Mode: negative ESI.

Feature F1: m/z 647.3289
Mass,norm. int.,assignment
59.0125,6,
71.0126,5,
127.1117,5,
169.0135,6,C7H5O5-
201.1126,100,C10H17O4-
202.1160,5,
209.1178,91,C12H17O3-
210.1209,5,
227.1284,11,C12H19O4-
253.0926,17,C9H17O8-
Interpretation: Likely formula C31H52O14 ([M-H]-, ion C31H51O14-). CE 27.5.

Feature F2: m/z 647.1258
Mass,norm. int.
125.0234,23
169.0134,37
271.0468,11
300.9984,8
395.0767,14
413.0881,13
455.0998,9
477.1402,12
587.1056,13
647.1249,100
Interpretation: Precursor loses C2H4O2 to 587.1056. CE 27.5.

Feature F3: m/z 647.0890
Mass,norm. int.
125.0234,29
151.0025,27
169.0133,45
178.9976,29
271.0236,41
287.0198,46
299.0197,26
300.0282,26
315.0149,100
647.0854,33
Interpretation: Formula candidates: C23H24ClN4O16- (score 0.08, explains 100%). CE 27.5.

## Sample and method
Source given for the study: Triadica sebifera
Instrument: Q Exactive
Dataset: Reference metabolome of Triadica sebifera, several tissues, redundant spectra removed
